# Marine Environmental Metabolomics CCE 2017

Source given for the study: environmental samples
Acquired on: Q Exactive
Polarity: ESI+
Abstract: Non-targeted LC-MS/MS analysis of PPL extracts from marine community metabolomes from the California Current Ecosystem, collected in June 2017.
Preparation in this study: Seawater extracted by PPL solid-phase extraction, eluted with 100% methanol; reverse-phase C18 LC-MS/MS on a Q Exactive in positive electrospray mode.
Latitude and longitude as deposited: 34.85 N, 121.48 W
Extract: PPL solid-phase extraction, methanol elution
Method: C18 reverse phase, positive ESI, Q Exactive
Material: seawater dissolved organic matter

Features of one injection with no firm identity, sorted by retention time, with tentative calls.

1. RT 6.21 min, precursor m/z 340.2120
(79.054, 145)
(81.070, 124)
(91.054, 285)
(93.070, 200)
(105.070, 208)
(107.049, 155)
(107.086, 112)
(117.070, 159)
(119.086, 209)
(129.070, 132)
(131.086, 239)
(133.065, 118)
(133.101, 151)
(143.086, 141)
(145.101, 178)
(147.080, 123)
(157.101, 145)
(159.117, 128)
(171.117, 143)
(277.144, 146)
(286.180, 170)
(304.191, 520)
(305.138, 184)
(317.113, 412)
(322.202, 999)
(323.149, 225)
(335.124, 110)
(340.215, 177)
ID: By mass alone: 159.117 C12H15+, 131.086 C10H11+, 129.070 C10H9+, 119.086 C9H11+, 117.070 C9H9+, 107.086 C8H11+, 107.049 C7H7O+, 105.070 C8H9+, 93.070 C7H9+, 91.054 C7H7+, 81.070 C6H9+, 79.054 C6H7+. Often a marker: 91.054 (benzyl or tropylium); isomers are possible. No confident formula. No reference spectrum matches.

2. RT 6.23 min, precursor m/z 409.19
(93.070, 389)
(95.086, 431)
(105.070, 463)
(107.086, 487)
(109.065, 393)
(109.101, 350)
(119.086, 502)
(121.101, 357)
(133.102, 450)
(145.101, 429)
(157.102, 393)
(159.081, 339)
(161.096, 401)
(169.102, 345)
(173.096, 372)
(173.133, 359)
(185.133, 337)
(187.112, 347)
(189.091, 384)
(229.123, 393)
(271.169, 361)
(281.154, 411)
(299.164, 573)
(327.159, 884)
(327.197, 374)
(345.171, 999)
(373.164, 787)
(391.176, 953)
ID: Reads as calcium adduct ion (CaC17H36NO5Cl+). A better scan would help confirm this. Confidence 0.79.

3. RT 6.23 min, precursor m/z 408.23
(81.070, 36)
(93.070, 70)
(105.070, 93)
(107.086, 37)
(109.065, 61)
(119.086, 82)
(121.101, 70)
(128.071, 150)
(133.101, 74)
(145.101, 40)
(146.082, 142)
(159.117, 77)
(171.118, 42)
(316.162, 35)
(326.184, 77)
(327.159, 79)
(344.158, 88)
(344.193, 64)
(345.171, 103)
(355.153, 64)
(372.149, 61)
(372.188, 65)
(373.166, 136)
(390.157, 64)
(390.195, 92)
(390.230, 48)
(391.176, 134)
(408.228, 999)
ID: By mass alone: 171.118 C13H15+, 159.117 C12H15+, 146.082 C6H12NO3+, 128.071 C6H10NO2+, 121.101 C9H13+, 119.086 C9H11+, 109.065 C7H9O+, 107.086 C8H11+, 105.070 C8H9+, 93.070 C7H9+, 81.070 C6H9+. No confident formula. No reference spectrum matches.

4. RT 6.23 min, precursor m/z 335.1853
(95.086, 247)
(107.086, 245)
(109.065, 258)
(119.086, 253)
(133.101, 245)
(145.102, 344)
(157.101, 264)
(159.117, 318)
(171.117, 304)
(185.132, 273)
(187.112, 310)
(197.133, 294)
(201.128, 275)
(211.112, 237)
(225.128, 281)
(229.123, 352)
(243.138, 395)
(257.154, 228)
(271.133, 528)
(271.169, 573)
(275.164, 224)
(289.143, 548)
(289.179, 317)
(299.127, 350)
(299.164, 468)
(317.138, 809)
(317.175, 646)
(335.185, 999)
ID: By mass alone: 171.117 C13H15+, 159.117 C12H15+, 157.101 C12H13+, 119.086 C9H11+, 109.065 C7H9O+, 107.086 C8H11+, 95.086 C7H11+. No confident formula. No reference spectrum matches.

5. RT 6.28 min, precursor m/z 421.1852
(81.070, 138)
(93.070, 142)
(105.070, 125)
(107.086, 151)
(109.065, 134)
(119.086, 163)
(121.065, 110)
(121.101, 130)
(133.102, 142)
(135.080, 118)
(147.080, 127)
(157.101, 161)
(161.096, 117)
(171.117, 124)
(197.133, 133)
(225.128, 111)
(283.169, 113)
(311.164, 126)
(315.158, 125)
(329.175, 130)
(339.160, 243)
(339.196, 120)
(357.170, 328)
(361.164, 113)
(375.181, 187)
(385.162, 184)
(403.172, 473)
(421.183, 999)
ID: By mass alone: 171.117 C13H15+, 157.101 C12H13+, 135.080 C9H11O+, 121.101 C9H13+, 121.065 C8H9O+, 119.086 C9H11+, 109.065 C7H9O+, 107.086 C8H11+, 105.070 C8H9+, 93.070 C7H9+, 81.070 C6H9+. No confident formula. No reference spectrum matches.

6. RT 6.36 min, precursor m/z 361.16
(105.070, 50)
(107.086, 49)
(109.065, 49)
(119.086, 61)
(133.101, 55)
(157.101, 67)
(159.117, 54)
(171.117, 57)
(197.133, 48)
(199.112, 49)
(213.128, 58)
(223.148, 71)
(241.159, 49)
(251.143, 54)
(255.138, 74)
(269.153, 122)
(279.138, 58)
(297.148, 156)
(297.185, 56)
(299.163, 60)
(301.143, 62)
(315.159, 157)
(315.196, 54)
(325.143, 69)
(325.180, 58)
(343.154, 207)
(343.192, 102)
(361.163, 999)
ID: By mass alone: 171.117 C13H15+, 159.117 C12H15+, 157.101 C12H13+, 119.086 C9H11+, 109.065 C7H9O+, 107.086 C8H11+, 105.070 C8H9+. No confident formula. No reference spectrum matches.

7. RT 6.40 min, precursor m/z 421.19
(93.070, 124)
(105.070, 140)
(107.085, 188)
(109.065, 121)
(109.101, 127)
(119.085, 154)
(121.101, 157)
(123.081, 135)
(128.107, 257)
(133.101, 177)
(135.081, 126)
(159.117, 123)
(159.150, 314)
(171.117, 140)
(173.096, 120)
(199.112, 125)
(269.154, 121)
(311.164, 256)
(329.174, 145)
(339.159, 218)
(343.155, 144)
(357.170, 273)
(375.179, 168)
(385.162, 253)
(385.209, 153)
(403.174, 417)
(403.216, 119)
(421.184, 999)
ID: By mass alone: 171.117 C13H15+, 159.150 C8H19N2O+, 159.117 C12H15+, 135.081 C9H11O+, 128.107 C7H14NO+, 123.081 C8H11O+, 121.101 C9H13+, 119.085 C9H11+, 109.101 C8H13+, 109.065 C7H9O+, 107.085 C8H11+, 105.070 C8H9+, 93.070 C7H9+. No confident formula. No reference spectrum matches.

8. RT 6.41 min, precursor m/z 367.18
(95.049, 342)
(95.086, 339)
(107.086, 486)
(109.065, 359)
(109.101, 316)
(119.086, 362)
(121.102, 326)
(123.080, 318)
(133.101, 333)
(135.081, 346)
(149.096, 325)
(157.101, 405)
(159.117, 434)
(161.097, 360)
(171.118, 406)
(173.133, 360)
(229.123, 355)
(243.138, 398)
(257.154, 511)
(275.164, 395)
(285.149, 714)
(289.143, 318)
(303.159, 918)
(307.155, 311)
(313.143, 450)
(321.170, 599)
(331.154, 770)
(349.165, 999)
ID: Reads as calcium adduct ion (CaC18H31O5+). Confidence 0.54.

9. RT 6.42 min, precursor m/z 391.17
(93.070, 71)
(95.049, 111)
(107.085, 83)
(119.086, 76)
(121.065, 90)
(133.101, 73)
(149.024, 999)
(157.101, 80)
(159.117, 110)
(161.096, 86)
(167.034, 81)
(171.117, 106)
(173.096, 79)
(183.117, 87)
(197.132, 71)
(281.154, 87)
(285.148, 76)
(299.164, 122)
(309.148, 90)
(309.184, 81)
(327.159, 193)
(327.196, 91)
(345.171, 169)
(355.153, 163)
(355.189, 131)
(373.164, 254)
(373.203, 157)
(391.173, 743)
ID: Reads as calcium adduct ion (CaC16H33NO5S+). Confidence 0.53.

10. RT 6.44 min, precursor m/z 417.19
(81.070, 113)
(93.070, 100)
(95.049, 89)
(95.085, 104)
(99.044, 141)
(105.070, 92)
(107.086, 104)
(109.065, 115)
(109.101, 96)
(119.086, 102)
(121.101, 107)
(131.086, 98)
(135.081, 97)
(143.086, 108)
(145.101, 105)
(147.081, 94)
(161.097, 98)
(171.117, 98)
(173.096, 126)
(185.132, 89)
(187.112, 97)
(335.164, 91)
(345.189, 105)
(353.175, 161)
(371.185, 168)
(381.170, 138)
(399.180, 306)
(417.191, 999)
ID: By mass alone: 171.117 C13H15+, 143.086 C11H11+, 135.081 C9H11O+, 131.086 C10H11+, 121.101 C9H13+, 119.086 C9H11+, 109.101 C8H13+, 109.065 C7H9O+, 107.086 C8H11+, 105.070 C8H9+, 99.044 C5H7O2+, 95.085 C7H11+, 93.070 C7H9+, 81.070 C6H9+. No confident formula. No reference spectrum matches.

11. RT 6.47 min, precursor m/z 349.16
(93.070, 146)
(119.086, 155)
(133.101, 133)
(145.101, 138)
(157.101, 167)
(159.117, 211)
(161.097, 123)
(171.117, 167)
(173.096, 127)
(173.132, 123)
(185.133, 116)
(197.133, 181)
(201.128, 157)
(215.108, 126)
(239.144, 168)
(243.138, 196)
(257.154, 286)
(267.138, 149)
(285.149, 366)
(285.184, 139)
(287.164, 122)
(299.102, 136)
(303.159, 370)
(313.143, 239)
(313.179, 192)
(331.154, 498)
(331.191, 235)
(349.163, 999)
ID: Reads as calcium adduct ion (CaC14H31NO4S+). Confidence 0.56.

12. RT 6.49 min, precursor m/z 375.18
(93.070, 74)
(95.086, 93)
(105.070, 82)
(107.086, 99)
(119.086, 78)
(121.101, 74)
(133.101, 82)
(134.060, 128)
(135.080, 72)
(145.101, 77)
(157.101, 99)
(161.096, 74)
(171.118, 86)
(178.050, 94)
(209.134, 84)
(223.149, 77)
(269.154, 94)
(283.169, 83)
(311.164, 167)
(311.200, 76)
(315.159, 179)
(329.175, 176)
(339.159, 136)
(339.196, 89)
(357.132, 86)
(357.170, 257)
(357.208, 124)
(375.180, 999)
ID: By mass alone: 171.118 C13H15+, 157.101 C12H13+, 135.080 C9H11O+, 121.101 C9H13+, 119.086 C9H11+, 107.086 C8H11+, 105.070 C8H9+, 95.086 C7H11+, 93.070 C7H9+. No confident formula. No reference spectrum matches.

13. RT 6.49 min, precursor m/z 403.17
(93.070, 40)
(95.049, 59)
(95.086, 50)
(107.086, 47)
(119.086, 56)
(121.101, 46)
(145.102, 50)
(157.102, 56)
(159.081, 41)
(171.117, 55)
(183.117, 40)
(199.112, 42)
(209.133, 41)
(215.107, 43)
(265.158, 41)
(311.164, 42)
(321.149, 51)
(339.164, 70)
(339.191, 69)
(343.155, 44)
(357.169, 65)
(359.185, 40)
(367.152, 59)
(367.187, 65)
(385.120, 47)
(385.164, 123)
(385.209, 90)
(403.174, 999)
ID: Reads as calcium adduct ion (CaC17H33NO5S+). Confidence 0.52.

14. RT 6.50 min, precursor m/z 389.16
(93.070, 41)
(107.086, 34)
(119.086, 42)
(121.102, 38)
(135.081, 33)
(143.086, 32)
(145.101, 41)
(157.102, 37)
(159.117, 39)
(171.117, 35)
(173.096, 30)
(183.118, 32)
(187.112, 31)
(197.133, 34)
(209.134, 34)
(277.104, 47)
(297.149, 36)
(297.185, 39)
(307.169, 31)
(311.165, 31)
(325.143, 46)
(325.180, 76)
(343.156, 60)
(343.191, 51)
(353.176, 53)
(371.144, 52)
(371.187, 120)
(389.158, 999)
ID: By mass alone: 171.117 C13H15+, 159.117 C12H15+, 157.102 C12H13+, 143.086 C11H11+, 135.081 C9H11O+, 121.102 C9H13+, 119.086 C9H11+, 107.086 C8H11+, 93.070 C7H9+. No confident formula. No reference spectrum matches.

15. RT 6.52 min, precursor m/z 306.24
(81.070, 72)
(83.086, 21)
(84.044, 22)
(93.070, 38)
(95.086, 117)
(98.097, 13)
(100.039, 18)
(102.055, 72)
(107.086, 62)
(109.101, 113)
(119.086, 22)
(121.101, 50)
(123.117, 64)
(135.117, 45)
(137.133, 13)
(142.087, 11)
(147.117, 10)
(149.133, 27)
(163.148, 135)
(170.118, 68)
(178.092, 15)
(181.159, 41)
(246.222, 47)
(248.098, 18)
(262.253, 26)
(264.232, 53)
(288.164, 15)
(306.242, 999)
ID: By mass alone: 170.118 C9H16NO2+, 142.087 C7H12NO2+, 137.133 C10H17+, 123.117 C9H15+, 109.101 C8H13+, 102.055 C4H8NO2+, 100.039 C4H6NO2+, 98.097 C6H12N+, 95.086 C7H11+, 93.070 C7H9+, 84.044 C4H6NO+, 83.086 C6H11+, 81.070 C6H9+. Often a marker: 84.044 (glutamate or glutamine fragment); isomers are possible. No confident formula. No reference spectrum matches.

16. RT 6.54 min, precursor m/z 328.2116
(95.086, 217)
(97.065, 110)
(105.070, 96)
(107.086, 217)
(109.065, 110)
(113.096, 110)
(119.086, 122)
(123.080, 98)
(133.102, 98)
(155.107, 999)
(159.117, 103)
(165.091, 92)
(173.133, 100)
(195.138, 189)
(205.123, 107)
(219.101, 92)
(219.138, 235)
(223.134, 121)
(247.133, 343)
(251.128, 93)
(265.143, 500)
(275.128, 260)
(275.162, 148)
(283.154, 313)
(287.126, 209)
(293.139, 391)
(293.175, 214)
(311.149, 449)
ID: By mass alone: 173.133 C13H17+, 159.117 C12H15+, 155.107 C9H15O2+, 123.080 C8H11O+, 119.086 C9H11+, 113.096 C7H13O+, 107.086 C8H11+, 105.070 C8H9+, 97.065 C6H9O+, 95.086 C7H11+. No confident formula. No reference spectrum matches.

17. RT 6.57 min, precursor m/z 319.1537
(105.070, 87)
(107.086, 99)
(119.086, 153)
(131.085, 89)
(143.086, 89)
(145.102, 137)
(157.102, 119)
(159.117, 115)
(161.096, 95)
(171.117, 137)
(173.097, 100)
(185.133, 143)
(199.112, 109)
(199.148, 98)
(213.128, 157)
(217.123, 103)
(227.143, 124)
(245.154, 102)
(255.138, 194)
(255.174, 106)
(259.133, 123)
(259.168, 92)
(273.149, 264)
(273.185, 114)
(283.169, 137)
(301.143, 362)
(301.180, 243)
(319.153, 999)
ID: By mass alone: 171.117 C13H15+, 159.117 C12H15+, 157.102 C12H13+, 143.086 C11H11+, 131.085 C10H11+, 119.086 C9H11+, 107.086 C8H11+, 105.070 C8H9+. No confident formula. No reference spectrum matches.

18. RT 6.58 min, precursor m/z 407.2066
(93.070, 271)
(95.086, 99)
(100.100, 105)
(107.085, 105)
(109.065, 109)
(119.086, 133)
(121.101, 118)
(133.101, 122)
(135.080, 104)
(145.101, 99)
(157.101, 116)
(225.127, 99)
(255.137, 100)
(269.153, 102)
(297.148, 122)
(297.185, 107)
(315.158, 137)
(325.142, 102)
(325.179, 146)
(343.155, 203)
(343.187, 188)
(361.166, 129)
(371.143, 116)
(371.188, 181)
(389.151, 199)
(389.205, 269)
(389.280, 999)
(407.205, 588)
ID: By mass alone: 157.101 C12H13+, 135.080 C9H11O+, 121.101 C9H13+, 119.086 C9H11+, 109.065 C7H9O+, 107.085 C8H11+, 95.086 C7H11+, 93.070 C7H9+. No confident formula. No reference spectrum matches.

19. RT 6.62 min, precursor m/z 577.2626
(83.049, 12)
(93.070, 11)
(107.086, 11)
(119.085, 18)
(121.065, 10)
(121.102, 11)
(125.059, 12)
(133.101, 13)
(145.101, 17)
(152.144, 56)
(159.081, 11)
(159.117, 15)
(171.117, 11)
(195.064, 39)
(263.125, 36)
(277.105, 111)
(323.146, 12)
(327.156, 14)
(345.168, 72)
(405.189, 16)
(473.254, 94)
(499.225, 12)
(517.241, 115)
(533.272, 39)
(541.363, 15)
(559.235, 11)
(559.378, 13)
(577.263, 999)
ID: By mass alone: 171.117 C13H15+, 159.117 C12H15+, 152.144 C10H18N+, 121.102 C9H13+, 121.065 C8H9O+, 119.085 C9H11+, 107.086 C8H11+, 93.070 C7H9+, 83.049 C5H7O+. No confident formula. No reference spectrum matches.
